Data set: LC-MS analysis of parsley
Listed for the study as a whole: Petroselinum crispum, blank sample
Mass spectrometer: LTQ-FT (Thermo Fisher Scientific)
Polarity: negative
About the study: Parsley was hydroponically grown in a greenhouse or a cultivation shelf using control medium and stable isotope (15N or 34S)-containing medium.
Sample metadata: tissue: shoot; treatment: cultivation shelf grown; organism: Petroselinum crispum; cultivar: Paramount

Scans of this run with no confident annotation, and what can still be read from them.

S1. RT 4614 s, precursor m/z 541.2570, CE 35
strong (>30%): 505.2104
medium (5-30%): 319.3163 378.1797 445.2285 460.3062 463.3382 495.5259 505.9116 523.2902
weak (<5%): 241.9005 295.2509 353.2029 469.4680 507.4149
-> Ion formula C28H42ClO8-; adduct and structure open. This ion alone may not settle the call. Much of the strong signal is not assigned to this ion.

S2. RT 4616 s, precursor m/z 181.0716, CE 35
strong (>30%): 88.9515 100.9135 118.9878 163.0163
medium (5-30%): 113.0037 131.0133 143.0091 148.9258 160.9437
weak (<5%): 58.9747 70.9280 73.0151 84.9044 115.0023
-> Best ion formula, uncertain: C6H13O6-. Much of the strong signal is not assigned to this ion.

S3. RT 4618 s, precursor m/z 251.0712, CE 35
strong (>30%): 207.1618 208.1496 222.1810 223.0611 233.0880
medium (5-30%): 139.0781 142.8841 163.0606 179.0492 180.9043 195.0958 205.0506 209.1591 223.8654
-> Best ion formula, uncertain: C16H11O3-. This scan alone may not settle the call.

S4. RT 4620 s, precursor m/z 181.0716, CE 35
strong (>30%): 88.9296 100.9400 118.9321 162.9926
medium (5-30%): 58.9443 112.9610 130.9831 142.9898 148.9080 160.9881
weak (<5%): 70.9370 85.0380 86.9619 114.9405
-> Best ion formula, uncertain: C6H13O6-. Much of the strong signal is not assigned to this ion.

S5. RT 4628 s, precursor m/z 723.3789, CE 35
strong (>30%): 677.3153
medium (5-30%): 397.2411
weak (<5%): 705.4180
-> Best ion formula, uncertain: C34H59O16-. This scan alone may not settle the call. Much of the strong signal is not assigned to this ion.

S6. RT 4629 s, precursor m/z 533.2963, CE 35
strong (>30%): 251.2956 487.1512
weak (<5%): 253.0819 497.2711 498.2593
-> Ion formula C26H45O11-; adduct and structure open. This scan alone may not settle the call. Much of the strong signal is not assigned to this ion.

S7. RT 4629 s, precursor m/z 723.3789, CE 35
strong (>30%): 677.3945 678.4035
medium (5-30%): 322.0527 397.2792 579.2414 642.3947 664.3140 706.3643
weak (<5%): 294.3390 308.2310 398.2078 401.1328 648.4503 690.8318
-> Best ion formula, uncertain: C34H59O16-. This scan alone may not settle the call. Much of the strong signal is not assigned to this ion.

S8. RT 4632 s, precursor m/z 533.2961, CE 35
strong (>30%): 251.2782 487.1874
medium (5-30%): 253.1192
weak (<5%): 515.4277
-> Ion formula C26H45O11-; adduct and structure open. This scan alone may not settle the call. Much of the strong signal is not assigned to this ion.

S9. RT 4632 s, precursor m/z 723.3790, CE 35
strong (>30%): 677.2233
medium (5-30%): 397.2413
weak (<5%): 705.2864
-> Best ion formula, uncertain: C34H59O16-. This scan alone may not settle the call. Much of the strong signal is not assigned to this ion.

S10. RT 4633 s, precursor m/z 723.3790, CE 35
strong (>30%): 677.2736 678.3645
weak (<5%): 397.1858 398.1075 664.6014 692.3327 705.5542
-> Best ion formula, uncertain: C34H59O16-. This scan alone may not settle the call. Much of the strong signal is not assigned to this ion.

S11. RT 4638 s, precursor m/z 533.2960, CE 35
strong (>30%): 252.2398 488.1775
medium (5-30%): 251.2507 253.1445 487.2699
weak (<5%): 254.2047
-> Ion formula C26H45O11-; adduct and structure open. This scan alone may not settle the call. Much of the strong signal is not assigned to this ion.

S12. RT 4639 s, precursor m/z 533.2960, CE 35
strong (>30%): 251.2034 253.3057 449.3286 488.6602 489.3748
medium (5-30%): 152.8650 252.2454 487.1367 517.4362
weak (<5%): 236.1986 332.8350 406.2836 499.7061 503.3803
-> Ion formula C26H45O11-; adduct and structure open. This scan alone may not settle the call. Much of the strong signal is not assigned to this ion.

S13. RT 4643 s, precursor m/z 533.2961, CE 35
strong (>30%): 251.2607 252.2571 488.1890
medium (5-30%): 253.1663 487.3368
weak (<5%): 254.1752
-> Ion formula C26H45O11-; adduct and structure open. This scan alone may not settle the call. Much of the strong signal is not assigned to this ion.

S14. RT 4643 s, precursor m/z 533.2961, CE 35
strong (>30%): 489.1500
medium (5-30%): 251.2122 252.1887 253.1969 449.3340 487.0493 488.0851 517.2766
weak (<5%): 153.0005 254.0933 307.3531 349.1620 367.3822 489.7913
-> Ion formula C26H45O11-; adduct and structure open. This scan alone may not settle the call. Much of the strong signal is not assigned to this ion.

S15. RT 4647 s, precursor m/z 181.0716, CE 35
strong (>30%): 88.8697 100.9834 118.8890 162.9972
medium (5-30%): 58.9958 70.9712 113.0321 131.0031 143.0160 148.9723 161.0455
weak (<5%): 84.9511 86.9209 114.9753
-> Best ion formula, uncertain: C6H13O6-. Much of the strong signal is not assigned to this ion.

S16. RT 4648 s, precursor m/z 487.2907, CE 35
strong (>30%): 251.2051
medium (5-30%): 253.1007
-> Best ion formula, uncertain: C25H43O9-. This ion alone may not settle the call. Much of the strong signal is not assigned to this ion.

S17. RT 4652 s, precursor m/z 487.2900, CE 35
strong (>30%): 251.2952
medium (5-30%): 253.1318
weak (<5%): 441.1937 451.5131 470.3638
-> Best ion formula, uncertain: C25H43O9-. This ion alone may not settle the call. Much of the strong signal is not assigned to this ion.

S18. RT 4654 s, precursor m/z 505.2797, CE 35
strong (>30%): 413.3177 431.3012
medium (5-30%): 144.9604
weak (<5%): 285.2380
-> Ion formula C28H41O8-; adduct and structure open. This scan alone may not settle the call. Much of the strong signal is not assigned to this ion.

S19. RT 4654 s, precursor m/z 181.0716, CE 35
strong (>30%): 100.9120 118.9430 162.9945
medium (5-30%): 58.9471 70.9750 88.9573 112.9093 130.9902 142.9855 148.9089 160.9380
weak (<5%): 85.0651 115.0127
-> Best ion formula, uncertain: C6H13O6-. Much of the strong signal is not assigned to this ion.

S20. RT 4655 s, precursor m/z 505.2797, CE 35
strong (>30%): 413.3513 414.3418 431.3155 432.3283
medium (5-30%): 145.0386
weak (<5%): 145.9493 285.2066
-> Ion formula C28H41O8-; adduct and structure open. This scan alone may not settle the call. Much of the strong signal is not assigned to this ion.

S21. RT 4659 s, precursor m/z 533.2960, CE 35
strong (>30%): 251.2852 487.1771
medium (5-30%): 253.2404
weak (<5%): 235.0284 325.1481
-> Ion formula C26H45O11-; adduct and structure open. This scan alone may not settle the call. Much of the strong signal is not assigned to this ion.

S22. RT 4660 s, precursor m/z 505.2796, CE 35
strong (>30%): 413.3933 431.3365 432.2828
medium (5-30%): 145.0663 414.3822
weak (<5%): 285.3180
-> Ion formula C28H41O8-; adduct and structure open. This scan alone may not settle the call. Much of the strong signal is not assigned to this ion.

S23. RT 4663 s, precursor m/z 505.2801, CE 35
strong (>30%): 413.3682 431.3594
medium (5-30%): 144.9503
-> Ion formula C28H41O8-; adduct and structure open. This scan alone may not settle the call. Much of the strong signal is not assigned to this ion.

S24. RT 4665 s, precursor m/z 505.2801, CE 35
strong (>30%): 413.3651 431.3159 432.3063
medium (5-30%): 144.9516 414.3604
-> Ion formula C28H41O8-; adduct and structure open. This scan alone may not settle the call. Much of the strong signal is not assigned to this ion.

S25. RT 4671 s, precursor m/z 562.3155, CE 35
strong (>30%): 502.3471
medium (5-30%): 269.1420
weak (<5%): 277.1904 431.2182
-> Best ion formula, uncertain: C27H49NO9P-. This scan alone may not settle the call. Much of the strong signal is not assigned to this ion.

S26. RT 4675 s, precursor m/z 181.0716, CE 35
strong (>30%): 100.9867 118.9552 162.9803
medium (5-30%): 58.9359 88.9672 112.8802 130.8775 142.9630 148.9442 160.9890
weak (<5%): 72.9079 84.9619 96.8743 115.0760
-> Best ion formula, uncertain: C6H13O6-. This scan alone may not settle the call. Much of the strong signal is not assigned to this ion.

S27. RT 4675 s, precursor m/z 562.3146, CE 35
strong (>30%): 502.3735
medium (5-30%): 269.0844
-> Best ion formula, uncertain: C27H49NO9P-. This scan alone may not settle the call. Much of the strong signal is not assigned to this ion.

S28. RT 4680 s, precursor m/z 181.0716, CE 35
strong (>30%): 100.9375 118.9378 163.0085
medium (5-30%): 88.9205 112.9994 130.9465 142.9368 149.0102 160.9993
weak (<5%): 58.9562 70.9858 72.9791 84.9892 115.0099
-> Best ion formula, uncertain: C6H13O6-. Much of the strong signal is not assigned to this ion.

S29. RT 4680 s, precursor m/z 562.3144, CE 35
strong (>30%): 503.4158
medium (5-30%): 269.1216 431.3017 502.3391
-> Best ion formula, uncertain: C27H49NO9P-. Much of the strong signal is not assigned to this ion.
